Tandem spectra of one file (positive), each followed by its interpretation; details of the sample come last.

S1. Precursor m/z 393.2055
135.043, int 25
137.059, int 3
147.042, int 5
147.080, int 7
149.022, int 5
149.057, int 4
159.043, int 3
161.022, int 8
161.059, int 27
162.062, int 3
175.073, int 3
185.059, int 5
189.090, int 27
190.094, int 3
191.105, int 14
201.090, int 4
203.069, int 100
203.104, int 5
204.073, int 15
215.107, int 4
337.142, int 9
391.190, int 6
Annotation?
Ion C25H29O4+, likely [M+H]+ of C25H28O4; structure open. Class: Isoflavonoids. A better scan would help confirm this. RT 454 s.
Candidates for C25H28O4 [M+H]+, with the chance of each: Hispaglabridin A, CC(C)=CCc1c(O)ccc(C2COc3c(ccc4c3C=CC(C)(C)O4)C2)c1O: 10%; other: 90%

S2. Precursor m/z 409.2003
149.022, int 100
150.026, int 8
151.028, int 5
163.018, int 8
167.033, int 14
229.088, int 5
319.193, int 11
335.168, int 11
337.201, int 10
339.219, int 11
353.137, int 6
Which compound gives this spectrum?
Fragments: 353.137 C21H21O5+, 167.033 C8H7O4+, 149.022 C8H5O3+. Ion C25H29O5+, likely [M+H]+ of C25H28O5; structure open. RT 460 s.
Candidates for C25H28O5 [M+H]+, with the chance of each: C=C(C)C(O)CCC(C)=CCc1c(O)ccc(C(=O)C=Cc2ccc(O)cc2)c1O: 17%; C=C(C)C(O)Cc1cc(C=CC(=O)c2ccc(O)c(CC=C(C)C)c2O)ccc1O: 7%; other: 76%

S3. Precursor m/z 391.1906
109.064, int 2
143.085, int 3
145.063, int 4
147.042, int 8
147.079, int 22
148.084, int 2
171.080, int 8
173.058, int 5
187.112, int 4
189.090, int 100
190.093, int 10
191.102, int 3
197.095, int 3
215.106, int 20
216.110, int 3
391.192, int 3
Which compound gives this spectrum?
Assigned ions: 189.090 C12H13O2+, 147.079 C10H11O+. Ion C25H27O4+, likely [M+H]+ of C25H26O4; structure open. Class: Isoflavonoids. RT 476 s.
Candidates for C25H26O4 [M+H]+, with the chance of each: Hispaglabridin B, CC1(C)C=Cc2c(ccc(C3COc4c(ccc5c4C=CC(C)(C)O5)C3)c2O)O1: 28%; CC1(C)C=Cc2c(ccc3c2OCC(c2ccc(O)c4c2OC(C)(C)C=C4)C3)O1: 6%; CC(C)=CCc1c(O)ccc2c1OC1c3ccc4c(c3OCC21)C=CC(C)(C)O4: 3%; other: 63%

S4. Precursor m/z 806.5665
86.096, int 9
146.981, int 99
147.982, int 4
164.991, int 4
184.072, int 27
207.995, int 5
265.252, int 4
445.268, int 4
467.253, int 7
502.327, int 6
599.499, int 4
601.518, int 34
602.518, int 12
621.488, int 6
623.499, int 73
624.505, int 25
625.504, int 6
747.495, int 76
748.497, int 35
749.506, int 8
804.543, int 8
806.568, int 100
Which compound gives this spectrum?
Fragments: 601.518 C39H69O4+, 146.981 C2H5NaO4P+, 86.096 C5H12N+. Best ion formula, uncertain: C44H82NNaO8P+. RT 482 s.

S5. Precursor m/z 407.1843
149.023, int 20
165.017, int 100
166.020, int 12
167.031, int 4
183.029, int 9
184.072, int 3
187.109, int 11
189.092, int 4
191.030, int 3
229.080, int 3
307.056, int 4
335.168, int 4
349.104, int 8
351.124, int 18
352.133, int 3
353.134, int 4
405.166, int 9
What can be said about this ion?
Peaks explained: 165.017 C8H5O4+, 149.023 C8H5O3+. Best ion formula, uncertain: C25H27O5+. RT 463 s.
Candidates for C25H26O5 [M+H]+, with the chance of each: Euchrenone A10, CC(C)=CCc1c(O)cc(O)c2c1OC(c1ccc3c(c1)C=CC(C)(C)O3)CC2=O: 13%; CC(C)=CCc1c(O)cc2c(c1O)C(=O)CC(c1ccc3c(c1)C=CC(C)(C)O3)O2: 4%; other: 83%

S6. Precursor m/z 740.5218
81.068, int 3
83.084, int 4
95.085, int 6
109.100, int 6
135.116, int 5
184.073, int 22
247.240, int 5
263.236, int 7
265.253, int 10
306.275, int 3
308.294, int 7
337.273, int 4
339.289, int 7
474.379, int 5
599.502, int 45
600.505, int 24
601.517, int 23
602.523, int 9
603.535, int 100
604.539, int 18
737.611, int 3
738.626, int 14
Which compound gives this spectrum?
Mass differences fit C2H8NO4P to 599.502. Best ion formula, uncertain: C41H75NO8P+. Class: Glycerophospholipids. A better scan would help confirm this. RT 500 s.

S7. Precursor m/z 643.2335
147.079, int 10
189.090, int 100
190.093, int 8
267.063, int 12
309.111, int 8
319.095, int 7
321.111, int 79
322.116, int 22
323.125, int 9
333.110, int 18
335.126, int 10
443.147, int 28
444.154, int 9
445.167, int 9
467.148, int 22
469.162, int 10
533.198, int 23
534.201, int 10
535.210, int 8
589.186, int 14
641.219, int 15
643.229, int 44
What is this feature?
Tentative formulas, best first: C31H40NaO13+ (100% of fragment height). RT 449 s.

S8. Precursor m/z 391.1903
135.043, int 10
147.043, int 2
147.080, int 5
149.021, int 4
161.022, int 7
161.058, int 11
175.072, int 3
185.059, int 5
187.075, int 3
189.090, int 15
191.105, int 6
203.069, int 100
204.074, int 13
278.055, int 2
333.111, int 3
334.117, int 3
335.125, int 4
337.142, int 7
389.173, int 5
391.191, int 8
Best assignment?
Main product ions: 203.069 C12H11O3+, 189.090 C12H13O2+, 161.058 C10H9O2+, 135.043 C8H7O2+. Ion C25H27O4+, likely [M+H]+ of C25H26O4; structure open. RT 455 s.

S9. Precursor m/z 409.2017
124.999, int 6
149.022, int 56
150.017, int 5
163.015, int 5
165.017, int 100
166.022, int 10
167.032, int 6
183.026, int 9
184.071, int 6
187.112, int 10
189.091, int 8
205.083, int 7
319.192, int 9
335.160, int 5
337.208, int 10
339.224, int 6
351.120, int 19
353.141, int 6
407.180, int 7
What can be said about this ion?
Tentatively Glycyrdione A, CC(C)=CCc1cc(C(=O)CC(=O)c2cc(CC=C(C)C)c(O)cc2O)ccc1O (C25H28O5, [M+H]+). A better scan would help confirm this. RT 462 s.
Candidates for C25H28O5 [M+H]+, with the chance of each: Glycyrdione A, CC(C)=CCc1cc(C(=O)CC(=O)c2cc(CC=C(C)C)c(O)cc2O)ccc1O: 52%; other: 48%

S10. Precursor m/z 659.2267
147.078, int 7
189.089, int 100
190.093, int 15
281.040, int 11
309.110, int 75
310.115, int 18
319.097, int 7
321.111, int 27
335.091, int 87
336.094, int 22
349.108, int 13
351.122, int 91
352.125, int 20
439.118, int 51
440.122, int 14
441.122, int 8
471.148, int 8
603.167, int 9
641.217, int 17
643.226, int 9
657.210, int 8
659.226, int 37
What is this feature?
Tentative formulas, best first: C31H40NaO14+ (100% of fragment height). RT 447 s.

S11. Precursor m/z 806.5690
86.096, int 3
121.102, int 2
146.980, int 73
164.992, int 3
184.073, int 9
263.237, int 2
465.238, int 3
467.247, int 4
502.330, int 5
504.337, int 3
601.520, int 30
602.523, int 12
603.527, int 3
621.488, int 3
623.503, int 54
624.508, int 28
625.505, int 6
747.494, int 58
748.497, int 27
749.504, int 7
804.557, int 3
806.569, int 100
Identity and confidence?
Mass differences fit C3H9N to 747.494. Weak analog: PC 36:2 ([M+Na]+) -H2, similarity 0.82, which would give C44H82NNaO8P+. RT 491 s.

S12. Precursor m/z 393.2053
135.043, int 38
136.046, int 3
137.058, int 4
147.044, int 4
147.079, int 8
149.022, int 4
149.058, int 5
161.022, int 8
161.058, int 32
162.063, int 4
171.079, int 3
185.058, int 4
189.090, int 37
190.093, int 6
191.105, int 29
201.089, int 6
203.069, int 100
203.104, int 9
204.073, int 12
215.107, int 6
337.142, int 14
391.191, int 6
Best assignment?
Mass differences fit C4H8 to 337.142. Ion C25H29O4+, likely [M+H]+ of C25H28O4; structure open. A better scan would help confirm this. RT 453 s.
Candidates for C25H28O4 [M+H]+, with the chance of each: Hispaglabridin A, CC(C)=CCc1c(O)ccc(C2COc3c(ccc4c3C=CC(C)(C)O4)C2)c1O: 10%; other: 90%

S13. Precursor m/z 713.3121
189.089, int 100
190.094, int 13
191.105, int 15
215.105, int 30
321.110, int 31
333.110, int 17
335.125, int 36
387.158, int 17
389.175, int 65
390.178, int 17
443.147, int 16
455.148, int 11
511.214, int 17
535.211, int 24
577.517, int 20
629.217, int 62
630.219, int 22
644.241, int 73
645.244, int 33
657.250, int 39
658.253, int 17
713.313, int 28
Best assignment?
Mass differences fit C4H8 to 657.250. Tentative formulas, best first: C36H50NaO13+ (96% of fragment height). RT 474 s.

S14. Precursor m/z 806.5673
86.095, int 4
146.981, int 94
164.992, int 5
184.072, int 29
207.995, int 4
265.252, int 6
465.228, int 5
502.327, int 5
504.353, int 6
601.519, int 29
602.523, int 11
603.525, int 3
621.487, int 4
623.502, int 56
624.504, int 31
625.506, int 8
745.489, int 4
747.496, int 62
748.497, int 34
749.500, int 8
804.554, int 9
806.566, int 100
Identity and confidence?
Peaks explained: 623.502 C41H67O4+, 601.519 C39H69O4+, 265.252 C18H33O+, 207.995 C3H8NNaO6P+, 146.981 C2H5NaO4P+, 86.095 C5H12N+. Best ion formula, uncertain: C44H82NNaO8P+. Class: Glycerophospholipids. RT 483 s.

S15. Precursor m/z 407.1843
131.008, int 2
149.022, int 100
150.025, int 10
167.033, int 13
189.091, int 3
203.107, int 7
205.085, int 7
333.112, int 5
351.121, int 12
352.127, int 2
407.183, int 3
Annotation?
Mass differences fit C4H8 to 351.121. Main product ions: 351.121 C21H19O5+, 167.033 C8H7O4+, 149.022 C8H5O3+. Ion C25H27O5+, likely [M+H]+ of C25H26O5; structure open. RT 450 s.
Candidates, with the chance of each: CC(C)=CCc1c(O)ccc(C(=O)C=Cc2cc(O)c3c(c2)C=CC(C)(C)O3)c1O as [M+H]+: 19%; Paratocarpin G, CC(C)=CCc1c(O)ccc(C(=O)C=Cc2ccc3c(c2)C(O)C(C(C)(C)O)O3)c1O as [M+H-H2O]+: 5%; other: 76%

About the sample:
Source given for the study: food metagenome
Instrument: maXis
Sample: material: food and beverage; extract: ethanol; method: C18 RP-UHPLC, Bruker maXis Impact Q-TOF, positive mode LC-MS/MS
Title: Global Foodomics dataset 3500
Repository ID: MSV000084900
